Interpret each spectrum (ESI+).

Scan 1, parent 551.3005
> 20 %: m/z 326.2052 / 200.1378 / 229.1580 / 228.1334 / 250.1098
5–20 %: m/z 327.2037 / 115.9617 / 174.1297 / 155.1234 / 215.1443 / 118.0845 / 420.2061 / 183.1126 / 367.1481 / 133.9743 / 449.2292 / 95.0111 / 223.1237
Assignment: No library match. No confident formula. Fragments with one fitting formula: 118.0845 C5H12NO2+. Retention time: 185 s.

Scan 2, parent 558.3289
> 20 %: m/z 360.1913 [C19H26N3O4+] / 361.1954
5–20 %: m/z 263.1389 [C14H19N2O3+] / 558.3262 [C29H44N5O6+ (precursor)]
≤ 5 %: m/z 264.1425
Assignment: Likely CC(C)C(N)C(=O)NC(C(=O)N1CCCC1C(=O)N1CCCC1C(=O)NC(Cc1ccccc1)C(=O)O)C(C)C or a close isomer (C29H43N5O6, [M+H]+). Retention time: 186 s.
Ranked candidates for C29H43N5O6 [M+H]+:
  0.77 CC(C)C(N)C(=O)NC(C(=O)N1CCCC1C(=O)N1CCCC1C(=O)NC(Cc1ccccc1)C(=O)O)C(C)C
  0.23 none of these

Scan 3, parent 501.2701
> 20 %: m/z 215.1372 / 272.1588 [C13H18N7+] / 385.2518 / 230.1126 [C10H12N7+] / 169.1316 / 273.1615 / 116.0688 / 342.1945 / 272.1187 [C18H14N3+] / 226.1538 [C11H20N3O2+]
5–20 %: m/z 199.1042 / 456.1954 / 240.1030 [C15H14NO2+] / 294.1764 / 292.1306 / 310.1844 / 394.2094 / 421.1639
Assignment: Ion formula probably C27H33N8O2+. A better scan would help confirm this. Retention time: 186 s.
Ranked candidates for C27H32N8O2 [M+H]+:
  0.24 CCc1nc(N)nc(N)c1-c1ccc(OCCCOc2ccc(-c3c(N)nc(N)nc3CC)cc2)cc1
  0.76 none of these

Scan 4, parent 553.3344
> 20 %: m/z 326.2058 / 229.1504 / 327.2059
5–20 %: m/z 553.3318 [C26H45N6O7+ (precursor)] / 200.1387 [C9H18N3O2+] / 228.1335 [C10H18N3O3+] / 201.1320 [C8H17N4O2+] / 216.1400 [C14H18NO+] / 360.1749 [C15H26N3O7+] / 250.1113 [C7H16N5O5+] / 438.2372 / 185.1587
≤ 5 %: m/z 341.0081 / 230.1424 / 362.1387 / 545.9757 / 431.2336 / 173.1009 [C6H13N4O2+]
Assignment: [M+H]+ of C26H44N6O7; a weak lead is CCC(C)C(NC(=O)C(N)CC(N)=O)C(=O)N1CCCC1C(=O)N1CCCC1C(=O)NC(CC(C)C)C(=O)O or something close to it. A better scan would help confirm this. Retention time: 186 s.
Ranked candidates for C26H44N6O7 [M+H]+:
  0.29 CCC(C)C(NC(=O)C(N)CC(N)=O)C(=O)N1CCCC1C(=O)N1CCCC1C(=O)NC(CC(C)C)C(=O)O
  0.04 CCC(C)C(NC(=O)C1CCCN1C(=O)C1CCCN1C(=O)C(NC(=O)C(N)CC(N)=O)C(C)CC)C(=O)O (in silico)
  0.67 none of these

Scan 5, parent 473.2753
> 20 %: m/z 229.1553 / 473.2730 [C25H37N4O5+ (precursor)] / 217.1317 [C13H17N2O+]
5–20 %: m/z 229.1252 / 230.1457 / 246.1268 [C18H16N+] / 284.0764 / 245.1311 [C19H17+] / 227.0891 / 416.1526 / 222.1239 [C11H16N3O2+] / 284.1984 / 319.1963 [C13H27N4O5+] / 376.2214 [C20H30N3O4+ loss of C5H7NO] / 377.2183 / 218.1388 [C10H20NO4+] / 120.0868 / 181.1767
Assignment: C25H37N4O5+; most likely C25H36N4O5 as [M+H]+. No structure assigned. A better scan would help confirm this. Retention time: 187 s.
Ranked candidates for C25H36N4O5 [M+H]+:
  0.17 CCC(C)C(NC(=O)C1CCCN1C(=O)C(Cc1ccccc1)NC(=O)C1CCCN1)C(=O)O (in silico)
  0.03 CC(C)CC(NC(=O)C1CCCN1C(=O)C(Cc1ccccc1)NC(=O)C1CCCN1)C(=O)O (in silico)
  0.80 none of these

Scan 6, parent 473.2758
> 20 %: m/z 229.1548 [C11H21N2O3+] / 473.2791 [C25H37N4O5+ (precursor)] / 230.1541 [C15H20NO+] / 217.1333 [C13H17N2O+] / 245.1211 [C9H17N4O4+]
5–20 %: m/z 344.1729 [C22H22N3O+] / 199.1041 [C4H15N4O5+] / 207.1141 / 229.1072 / 250.0231 / 402.6732 / 244.1310 / 118.0798 / 228.1324 [C10H18N3O3+] / 228.1008 [C14H14NO2+] / 268.1357 / 279.1783 / 286.1763
Assignment: C25H37N4O5+; most likely C25H36N4O5 as [M+H]+. No structure assigned. A better scan would help confirm this. Retention time: 191 s.
Ranked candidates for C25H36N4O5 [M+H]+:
  0.17 CCC(C)C(NC(=O)C1CCCN1C(=O)C(Cc1ccccc1)NC(=O)C1CCCN1)C(=O)O (in silico)
  0.03 CC(C)CC(NC(=O)C1CCCN1C(=O)C(Cc1ccccc1)NC(=O)C1CCCN1)C(=O)O (in silico)
  0.80 none of these

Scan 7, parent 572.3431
> 20 %: m/z 572.3428 [C30H46N5O6+ (precursor)] / 473.2771 [C25H37N4O5+ loss of C5H9NO]
5–20 %: m/z 197.1307 [C15H17+] / 376.2136 / 474.2792 / 217.1332 [C13H17N2O+] / 245.1235 [C9H17N4O4+]
≤ 5 %: m/z 302.1433 [C11H20N5O5+] / 473.2129 / 377.2307 / 116.0729 / 561.2522 / 229.1516 / 279.1726 [C20H23O+] / 349.1092 [C15H17N4O6+] / 441.2527 / 246.1282 / 475.2744 [C26H39N2O6+ loss of C4H7N3]
Assignment: [M+H]+ of C30H45N5O6; a weak lead is CC(C)CC(NC(=O)C(Cc1ccccc1)NC(=O)C1CCCN1C(=O)C1CCCN1C(=O)C(N)C(C)C)C(=O)O or something close to it. A better scan would help confirm this. Retention time: 204 s.
Ranked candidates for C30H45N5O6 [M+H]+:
  0.24 CC(C)CC(NC(=O)C(Cc1ccccc1)NC(=O)C1CCCN1C(=O)C1CCCN1C(=O)C(N)C(C)C)C(=O)O
  0.76 none of these

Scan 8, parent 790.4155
> 20 %: m/z 790.4116 [C41H56N7O9+ (precursor)] / 229.1531 [C11H21N2O3+] / 383.2283 / 261.1259 [C19H17O+]
5–20 %: m/z 286.1723 / 384.2343 / 530.3058 / 505.2419 / 233.1262 / 390.1779 / 477.2372 / 155.8331 / 384.2095 / 270.1454 / 245.1065 / 230.1485 [C10H20N3O3+] / 215.1415 [C15H19O+] / 358.1805
Assignment: [M+H]+ of C41H55N7O9; a weak lead is CCC(C)C(NC(=O)C1CCCN1C(=O)CNC(=O)C1CCCN1C(=O)C(Cc1ccccc1)NC(=O)C1CCCN1C(=O)C(N)Cc1ccc(O)cc1)C(=O)O or something close to it. Retention time: 205 s.
Ranked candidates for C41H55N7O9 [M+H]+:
  0.68 CCC(C)C(NC(=O)C1CCCN1C(=O)CNC(=O)C1CCCN1C(=O)C(Cc1ccccc1)NC(=O)C1CCCN1C(=O)C(N)Cc1ccc(O)cc1)C(=O)O
  0.32 none of these

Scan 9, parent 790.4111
> 20 %: m/z 790.4106 [C41H56N7O9+ (precursor)] / 383.2239 / 229.1554 / 384.2347 / 286.1758
5–20 %: m/z 233.1360 / 218.1401 / 408.1971 / 530.2913 / 261.1209 / 217.1305 / 252.1387 / 562.2585 / 245.1316 [C19H17+] / 192.0562 / 181.1166 [C6H17N2O4+] / 116.0711 [C5H10NO2+] / 122.0883
Assignment: C41H56N7O9+; most likely C41H55N7O9 as [M+H]+. No structure assigned. Retention time: 206 s.
Ranked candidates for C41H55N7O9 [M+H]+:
  0.48 CCC(C)C(NC(=O)C1CCCN1C(=O)CNC(=O)C1CCCN1C(=O)C(Cc1ccccc1)NC(=O)C1CCCN1C(=O)C(N)Cc1ccc(O)cc1)C(=O)O
  0.09 CCC(C)C(NC(=O)C1CCCN1C(=O)C(Cc1ccccc1)NC(=O)C1CCCN1C(=O)CNC(=O)C1CCCN1C(=O)C(N)Cc1ccc(O)cc1)C(=O)O
  0.43 none of these

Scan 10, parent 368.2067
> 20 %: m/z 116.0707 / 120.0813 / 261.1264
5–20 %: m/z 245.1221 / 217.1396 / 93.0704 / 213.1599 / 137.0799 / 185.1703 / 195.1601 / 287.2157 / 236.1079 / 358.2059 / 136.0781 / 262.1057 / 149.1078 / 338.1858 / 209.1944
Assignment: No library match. No confident formula. Fragments with one fitting formula: 116.0707 C5H10NO2+, 93.0704 C7H9+. Retention time: 208 s.

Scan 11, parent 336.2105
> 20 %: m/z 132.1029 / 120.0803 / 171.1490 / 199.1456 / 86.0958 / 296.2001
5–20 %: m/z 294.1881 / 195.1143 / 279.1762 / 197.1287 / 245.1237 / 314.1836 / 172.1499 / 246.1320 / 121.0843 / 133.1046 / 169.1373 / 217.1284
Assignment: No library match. No confident formula. Fragments with one fitting formula: 132.1029 C6H14NO2+, 86.0958 C5H12N+. Retention time: 213 s.

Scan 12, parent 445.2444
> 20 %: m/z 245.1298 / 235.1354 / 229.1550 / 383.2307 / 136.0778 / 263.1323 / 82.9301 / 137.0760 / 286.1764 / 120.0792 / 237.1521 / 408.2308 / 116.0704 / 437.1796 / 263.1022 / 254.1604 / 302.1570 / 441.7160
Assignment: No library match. No confident formula. Fragments with one fitting formula: 116.0704 C5H10NO2+. Retention time: 216 s.

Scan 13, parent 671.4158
> 20 %: m/z 473.2706 / 671.4072 [C35H55N6O7+ (precursor)] / 376.2226 / 474.2764
5–20 %: m/z 199.1462 [C15H19+] / 245.1272 [C14H17N2O2+] / 169.1287 / 377.2244 / 253.1559 / 296.8636 / 185.0856 / 433.9264 / 360.1738 / 341.1702 / 344.1845 / 296.2022 [C20H26NO+] / 217.0899 / 244.1257
Assignment: Ion formula probably C35H55N6O7+. A better scan would help confirm this. Retention time: 221 s.
Ranked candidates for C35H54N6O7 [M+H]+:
  0.36 CC(C)CC(NC(=O)C(Cc1ccccc1)NC(=O)C1CCCN1C(=O)C1CCCN1C(=O)C(NC(=O)C(N)C(C)C)C(C)C)C(=O)O
  0.03 CCC(C)C(NC(=O)C(Cc1ccccc1)NC(=O)C1CCCN1C(=O)C1CCCN1C(=O)C(NC(=O)C(N)C(C)C)C(C)C)C(=O)O (in silico)
  0.61 none of these

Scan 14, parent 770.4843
> 20 %: m/z 473.2810 / 770.4783 [C40H64N7O8+ (precursor)] / 474.2806
5–20 %: m/z 169.1364 / 245.1298 / 475.2852 / 515.2763 / 572.3492 [C29H46N7O5+] / 217.1330 [C13H17N2O+] / 199.1432 [C10H19N2O2+] / 168.0810 [C12H10N+] / 198.1377 / 573.3591 / 376.2256 / 279.1710 / 230.1151 / 767.4065 / 296.1884
Assignment: C40H64N7O8+; most likely C40H63N7O8 as [M+H]+. No structure assigned. A better scan would help confirm this. Retention time: 225 s.
Ranked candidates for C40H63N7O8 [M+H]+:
  0.13 CC(C)CC(NC(=O)C(Cc1ccccc1)NC(=O)C1CCCN1C(=O)C1CCCN1C(=O)C(NC(=O)C(NC(=O)C(N)C(C)C)C(C)C)C(C)C)C(=O)O (in silico)
  0.87 none of these

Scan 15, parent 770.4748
> 20 %: m/z 473.2749 / 770.4790 [C40H64N7O8+ (precursor)] / 474.2735 / 245.1265 [C14H17N2O2+] / 376.2297
5–20 %: m/z 280.1732 / 391.2448 / 459.2078 [C24H31N2O7+] / 767.3685 / 573.3619 / 687.9209 / 475.2857 / 322.8082 / 436.2284 / 273.1356 / 768.3513 / 247.1491 / 342.1973
Assignment: C40H64N7O8+; most likely C40H63N7O8 as [M+H]+. No structure assigned. A better scan would help confirm this. Retention time: 227 s.
Ranked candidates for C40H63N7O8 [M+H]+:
  0.13 CC(C)CC(NC(=O)C(Cc1ccccc1)NC(=O)C1CCCN1C(=O)C1CCCN1C(=O)C(NC(=O)C(NC(=O)C(N)C(C)C)C(C)C)C(C)C)C(=O)O (in silico)
  0.87 none of these

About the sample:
Organism: Staphylococcus aureus
MS platform: maXis
Study design: Staphylococcus aureus isolates were obtained from patients with atopic dermatitis, from lesional and nonlesional skin sites. Extracts were analysed by LC-MS/MS to profile the metabolites of the isolates.
Preparation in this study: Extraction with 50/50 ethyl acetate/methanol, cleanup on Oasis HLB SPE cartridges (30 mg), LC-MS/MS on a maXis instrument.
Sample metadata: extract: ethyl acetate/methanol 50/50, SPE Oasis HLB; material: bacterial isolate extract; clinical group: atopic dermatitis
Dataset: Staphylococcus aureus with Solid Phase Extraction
Tags: metabolomics, LC-MS
Accession: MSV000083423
